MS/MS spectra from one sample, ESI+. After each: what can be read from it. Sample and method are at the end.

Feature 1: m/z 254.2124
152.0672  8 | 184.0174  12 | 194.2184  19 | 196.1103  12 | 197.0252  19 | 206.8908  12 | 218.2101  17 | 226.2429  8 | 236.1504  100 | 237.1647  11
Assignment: Best ion formula, uncertain: C15H28NO2+. Much of the strong signal is not assigned to this ion. Elutes at 179 s.

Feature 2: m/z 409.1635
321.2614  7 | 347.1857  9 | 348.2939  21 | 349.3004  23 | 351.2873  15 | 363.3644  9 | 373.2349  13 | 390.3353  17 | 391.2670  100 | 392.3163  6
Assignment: Best ion formula, uncertain: C22H26NaO6+. This ion alone may not settle the call. Much of the strong signal is not assigned to this ion. Elutes at 193 s.

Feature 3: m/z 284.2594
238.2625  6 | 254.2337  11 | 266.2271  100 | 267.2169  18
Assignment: Best ion formula, uncertain: C17H34NO2+. A better scan would help confirm this. Much of the strong signal is not assigned to this ion. Elutes at 201 s.

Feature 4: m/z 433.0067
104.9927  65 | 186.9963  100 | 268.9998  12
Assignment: Reads as salt cluster ion (C10H15O10Na6+). (p = 0.87). Elutes at 174 s.

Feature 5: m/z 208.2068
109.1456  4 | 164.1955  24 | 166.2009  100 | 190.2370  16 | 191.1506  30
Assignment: Best ion formula, uncertain: C14H26N+. A better scan would help confirm this. Much of the strong signal is not assigned to this ion. Elutes at 214 s.

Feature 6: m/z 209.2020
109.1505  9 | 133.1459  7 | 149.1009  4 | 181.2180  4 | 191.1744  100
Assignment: Best ion formula, uncertain: C13H25N2+. A better scan would help confirm this. Much of the strong signal is not assigned to this ion. Elutes at 213 s.

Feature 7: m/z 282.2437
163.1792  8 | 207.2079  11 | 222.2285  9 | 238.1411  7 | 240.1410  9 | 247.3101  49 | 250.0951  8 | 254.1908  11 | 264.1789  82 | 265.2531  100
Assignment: Best ion formula, uncertain: C17H32NO2+. Much of the strong signal is not assigned to this ion. Elutes at 235 s.

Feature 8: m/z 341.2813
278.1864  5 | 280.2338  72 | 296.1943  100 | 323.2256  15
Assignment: Best ion formula, uncertain: C19H37N2O3+. A better scan would help confirm this. Much of the strong signal is not assigned to this ion. Elutes at 194 s.

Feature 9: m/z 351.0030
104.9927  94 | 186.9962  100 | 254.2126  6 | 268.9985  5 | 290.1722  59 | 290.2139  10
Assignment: Reads as salt cluster ion (C8H12O8Na5+). (p = 0.70). Elutes at 173 s.

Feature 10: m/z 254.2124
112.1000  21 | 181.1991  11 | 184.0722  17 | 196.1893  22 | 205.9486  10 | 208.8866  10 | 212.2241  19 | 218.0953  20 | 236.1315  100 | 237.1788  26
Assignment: Best ion formula, uncertain: C15H28NO2+. A better scan would help confirm this. Much of the strong signal is not assigned to this ion. Elutes at 200 s.

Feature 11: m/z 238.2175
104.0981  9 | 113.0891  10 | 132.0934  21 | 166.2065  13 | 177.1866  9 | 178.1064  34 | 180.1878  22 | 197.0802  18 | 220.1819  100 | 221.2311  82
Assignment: Best ion formula, uncertain: C15H28NO+. Much of the strong signal is not assigned to this ion. Elutes at 204 s.

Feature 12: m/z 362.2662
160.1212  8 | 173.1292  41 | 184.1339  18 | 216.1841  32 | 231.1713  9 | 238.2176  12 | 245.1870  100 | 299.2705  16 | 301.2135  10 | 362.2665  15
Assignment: Ranked ion formulas (unconfirmed): C17H36N3O5+ 0.40. Elutes at 239 s.

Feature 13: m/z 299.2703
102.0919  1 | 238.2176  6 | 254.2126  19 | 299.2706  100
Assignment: Likely formula C17H34N2O2 ([M+H]+, ion C17H35N2O2+). (p = 0.83). Elutes at 206 s.
Fragment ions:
m/z 102.0919 C5H12NO+ (C12H23NO lost)
m/z 238.2176 C15H28NO+ (C2H7NO lost)
m/z 254.2126 C15H28NO2+ (C2H7N lost)
m/z 299.2706 precursor
Chance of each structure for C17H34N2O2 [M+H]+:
CCCC1(CC(=O)NCCCN(C)C)CCOC(C)(C)C1, p=0.25
OCCN1CCC(CCCC2CCN(CCO)CC2)CC1, p=0.04
none of these, p=0.71

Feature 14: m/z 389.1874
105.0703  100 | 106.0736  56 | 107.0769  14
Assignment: Ranked ion formulas (unconfirmed): C24H25N2O3+ 0.40. Low-mass fragments fit 105.0703 C8H9+. Elutes at 215 s.

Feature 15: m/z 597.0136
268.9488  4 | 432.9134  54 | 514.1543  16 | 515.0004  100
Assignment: Reads as salt cluster ion (C14H21O14Na8+). A better scan would help confirm this. (p = 0.92). Elutes at 165 s.

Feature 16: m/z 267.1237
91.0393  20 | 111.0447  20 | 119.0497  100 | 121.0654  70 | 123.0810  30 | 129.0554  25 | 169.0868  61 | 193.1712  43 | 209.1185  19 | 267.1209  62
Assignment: Likely formula C14H18O5 ([M+H]+, ion C14H19O5+). (p = 0.77). Elutes at 213 s.
Fragment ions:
m/z 91.0393 C3H7O3+ (C11H12O2 lost)
m/z 111.0447 C6H7O2+ (C8H12O3 lost)
m/z 119.0497 C8H7O+ (C6H12O4 lost)
m/z 121.0654 C8H9O+ (C6H10O4 lost)
m/z 123.0810 C8H11O+ (C6H8O4 lost)
m/z 129.0554 C6H9O3+ (C8H10O2 lost)
m/z 169.0868 C9H13O3+ (C5H6O2 lost)
m/z 209.1185 C12H17O3+ (C2H2O2 lost)
m/z 267.1209 precursor

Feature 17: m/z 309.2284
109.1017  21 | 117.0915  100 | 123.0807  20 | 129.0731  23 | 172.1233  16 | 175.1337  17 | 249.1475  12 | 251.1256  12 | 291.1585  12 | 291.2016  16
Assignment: [M+H]+ of C15H32O6; a weak lead is PPG (5), CC(O)COC(C)COC(C)COC(C)COC(C)CO or something close to it. A better scan would help confirm this. (p = 0.64). Elutes at 182 s.
Fragment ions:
m/z 109.1017 C8H13+
m/z 117.0915 C6H13O2+ (C9H20O4 lost)
m/z 123.0807 C8H11O+ (C7H22O5 lost)
m/z 175.1337 C9H19O3+ (C6H14O3 lost)
Chance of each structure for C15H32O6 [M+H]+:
PPG (5), CC(O)COC(C)COC(C)COC(C)COC(C)CO, p=0.41
CC(O)COC(C)COCC(C)OCC(C)OCC(C)O, p=0.04
CC(O)COCC(C)OC(C)COCC(C)OC(C)CO, p=0.04
none of these, p=0.51

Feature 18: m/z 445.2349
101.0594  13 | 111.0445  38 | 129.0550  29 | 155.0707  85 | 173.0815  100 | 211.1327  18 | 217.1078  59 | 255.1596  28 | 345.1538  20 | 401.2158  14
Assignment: Ranked ion formulas (unconfirmed): C24H33N2O6+ 0.41. Elutes at 218 s.

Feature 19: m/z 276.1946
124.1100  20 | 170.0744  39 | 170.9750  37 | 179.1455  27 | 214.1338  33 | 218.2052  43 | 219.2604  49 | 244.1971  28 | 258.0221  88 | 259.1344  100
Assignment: Best ion formula, uncertain: C17H26NO2+. A better scan would help confirm this. Much of the strong signal is not assigned to this ion. Elutes at 166 s.

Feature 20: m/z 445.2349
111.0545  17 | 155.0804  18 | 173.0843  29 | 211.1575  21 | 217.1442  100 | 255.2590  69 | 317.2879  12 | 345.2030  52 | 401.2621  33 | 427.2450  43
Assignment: Best ion formula, uncertain: C25H29N6O2+. (p = 0.59). Elutes at 218 s.
Fragment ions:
m/z 155.0804 C5H9N5O+•
m/z 173.0843 C11H11NO+•
m/z 217.1442 C12H17N4+
m/z 345.2030 C17H25N6O2+ (C8H4 lost)

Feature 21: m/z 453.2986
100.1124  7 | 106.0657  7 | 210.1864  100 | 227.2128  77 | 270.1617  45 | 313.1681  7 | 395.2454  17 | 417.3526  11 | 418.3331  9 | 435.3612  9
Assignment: Low-mass fragments fit 106.0657 C7H8N+, 100.1124 C6H14N+. Elutes at 213 s.

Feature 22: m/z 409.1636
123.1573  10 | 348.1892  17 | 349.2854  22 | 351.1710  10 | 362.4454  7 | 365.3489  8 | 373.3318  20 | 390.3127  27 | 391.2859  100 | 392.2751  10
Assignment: Best ion formula, uncertain: C22H26NaO6+. Much of the strong signal is not assigned to this ion. Elutes at 201 s.

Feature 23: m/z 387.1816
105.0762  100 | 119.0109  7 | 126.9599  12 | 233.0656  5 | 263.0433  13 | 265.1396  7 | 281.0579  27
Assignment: Best ion formula, uncertain: C22H27O6+. A better scan would help confirm this. Elutes at 197 s.

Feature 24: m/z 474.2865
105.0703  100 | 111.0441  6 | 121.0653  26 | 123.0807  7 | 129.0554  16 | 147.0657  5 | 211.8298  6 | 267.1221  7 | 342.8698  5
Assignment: Ranked ion formulas (unconfirmed): C27H40NO6+ 0.57. Under C27H40NO6+: main product ions: 267.1221 C14H19O5+, 147.0657 C6H11O4+, 129.0554 C6H9O3+, 123.0807 C8H11O+, 121.0653 C8H9O+, 111.0441 C6H7O2+, 105.0703 C8H9+. Elutes at 222 s.

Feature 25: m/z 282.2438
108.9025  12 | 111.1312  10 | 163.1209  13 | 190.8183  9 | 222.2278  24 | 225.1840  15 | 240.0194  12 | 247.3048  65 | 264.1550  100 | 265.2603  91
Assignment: Best ion formula, uncertain: C17H32NO2+. Much of the strong signal is not assigned to this ion. Elutes at 225 s.

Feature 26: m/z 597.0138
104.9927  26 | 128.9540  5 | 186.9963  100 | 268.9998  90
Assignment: Reads as salt cluster ion (C14H21O14Na8+). (p = 0.94). Elutes at 175 s.

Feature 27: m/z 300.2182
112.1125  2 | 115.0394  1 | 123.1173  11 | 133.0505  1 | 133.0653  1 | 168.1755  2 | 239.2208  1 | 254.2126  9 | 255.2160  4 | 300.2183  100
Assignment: Best ion formula, uncertain: C16H30NO4+. (p = 0.81). Elutes at 203 s.
Fragment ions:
m/z 112.1125 C7H14N+ (C9H16O4 lost)
m/z 115.0394 C5H7O3+ (C11H23NO lost)
m/z 123.1173 C9H15+ (C7H15NO4 lost)
m/z 133.0505 C5H9O4+ (C11H21N lost)
m/z 133.0653 C9H9O+ (C7H21NO3 lost)
m/z 168.1755 C11H22N+ (C5H8O4 lost)
m/z 254.2126 C15H28NO2+ (CH2O2 lost)
m/z 300.2183 precursor

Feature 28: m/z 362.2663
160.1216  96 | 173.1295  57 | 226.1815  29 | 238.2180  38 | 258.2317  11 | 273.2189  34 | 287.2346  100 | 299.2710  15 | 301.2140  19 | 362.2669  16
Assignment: Ranked ion formulas (unconfirmed): C17H36N3O5+ 0.20. Mass differences fit C2H5NO2 to 287.2346. Elutes at 221 s.

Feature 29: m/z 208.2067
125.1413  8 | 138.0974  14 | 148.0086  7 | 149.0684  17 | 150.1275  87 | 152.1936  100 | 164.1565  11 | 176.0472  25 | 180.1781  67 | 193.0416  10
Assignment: Best ion formula, uncertain: C14H26N+. Much of the strong signal is not assigned to this ion. Elutes at 245 s.

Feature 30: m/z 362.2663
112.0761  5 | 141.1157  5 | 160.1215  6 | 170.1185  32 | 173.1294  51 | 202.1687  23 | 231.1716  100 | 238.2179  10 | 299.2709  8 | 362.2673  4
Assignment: Ranked ion formulas (unconfirmed): C17H36N3O5+ 0.44. Elutes at 249 s.

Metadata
Source: Homo sapiens
MS platform: LTQ Orbitrap Velos
Material: cells
Time: 24 h
Treatment: mock infection
Strain: HEK293T-ACE2
Dataset: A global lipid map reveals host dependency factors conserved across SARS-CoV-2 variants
